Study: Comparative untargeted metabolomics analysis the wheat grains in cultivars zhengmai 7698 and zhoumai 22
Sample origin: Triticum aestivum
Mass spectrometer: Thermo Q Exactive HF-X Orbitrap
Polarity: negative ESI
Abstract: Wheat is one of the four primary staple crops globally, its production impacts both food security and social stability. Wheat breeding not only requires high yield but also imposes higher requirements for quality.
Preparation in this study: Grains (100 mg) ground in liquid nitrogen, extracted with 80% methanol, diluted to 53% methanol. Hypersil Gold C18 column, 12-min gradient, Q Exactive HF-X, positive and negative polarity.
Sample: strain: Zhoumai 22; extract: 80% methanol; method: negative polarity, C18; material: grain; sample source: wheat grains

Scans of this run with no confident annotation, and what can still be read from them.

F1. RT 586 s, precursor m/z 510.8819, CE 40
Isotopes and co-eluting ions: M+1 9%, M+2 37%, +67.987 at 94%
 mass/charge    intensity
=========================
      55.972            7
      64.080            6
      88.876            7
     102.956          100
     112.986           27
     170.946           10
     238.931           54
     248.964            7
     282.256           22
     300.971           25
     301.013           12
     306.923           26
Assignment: Likely inorganic or metal-containing ion.

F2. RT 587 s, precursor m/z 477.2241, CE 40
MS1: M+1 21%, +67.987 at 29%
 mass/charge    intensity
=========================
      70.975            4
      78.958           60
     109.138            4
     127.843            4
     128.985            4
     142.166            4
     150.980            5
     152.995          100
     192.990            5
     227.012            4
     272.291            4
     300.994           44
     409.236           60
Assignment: A weak lead: LPA 16:0, C19H39O7P, [M-H+HCOONa]-. Another ion of the same compound would help confirm this.
Fragment ions: 78.958 O3P-

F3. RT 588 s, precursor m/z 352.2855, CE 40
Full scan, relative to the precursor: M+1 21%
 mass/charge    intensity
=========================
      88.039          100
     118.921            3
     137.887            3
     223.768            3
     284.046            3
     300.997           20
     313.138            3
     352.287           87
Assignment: Ranked ion formulas (unconfirmed): C21H38NO3- 0.80. If right, neutral C21H39NO3, [M-H]-. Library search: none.

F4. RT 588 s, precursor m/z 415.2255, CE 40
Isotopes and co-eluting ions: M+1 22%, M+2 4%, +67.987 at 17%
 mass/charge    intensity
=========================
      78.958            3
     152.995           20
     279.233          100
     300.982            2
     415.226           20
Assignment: Best ion formula, uncertain: C21H36O6P-. Another ion of the same compound would help confirm this.

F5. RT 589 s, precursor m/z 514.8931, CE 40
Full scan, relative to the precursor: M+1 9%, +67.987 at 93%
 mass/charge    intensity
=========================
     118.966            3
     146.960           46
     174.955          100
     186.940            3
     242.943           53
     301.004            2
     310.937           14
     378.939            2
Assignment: Likely inorganic or metal-containing ion.

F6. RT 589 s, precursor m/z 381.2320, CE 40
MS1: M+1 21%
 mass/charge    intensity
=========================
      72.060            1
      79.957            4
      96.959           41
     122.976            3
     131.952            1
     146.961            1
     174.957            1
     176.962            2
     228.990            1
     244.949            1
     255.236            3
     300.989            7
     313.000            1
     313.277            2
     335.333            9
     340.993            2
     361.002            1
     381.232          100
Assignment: Ranked ion formulas (unconfirmed): C18H37O6S- 0.08. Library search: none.

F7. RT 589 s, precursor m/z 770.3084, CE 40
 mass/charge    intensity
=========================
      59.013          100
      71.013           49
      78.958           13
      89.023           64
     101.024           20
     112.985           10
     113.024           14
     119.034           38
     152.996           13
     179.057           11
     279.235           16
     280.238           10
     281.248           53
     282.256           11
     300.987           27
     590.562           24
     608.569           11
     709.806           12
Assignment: Formula: undetermined. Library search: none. The spectrum may be mixed.

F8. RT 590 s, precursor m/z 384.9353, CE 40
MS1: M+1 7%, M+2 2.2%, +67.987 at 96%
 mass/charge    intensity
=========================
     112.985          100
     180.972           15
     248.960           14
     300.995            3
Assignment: Reads as salt cluster ion (C6O6F9Na2-).
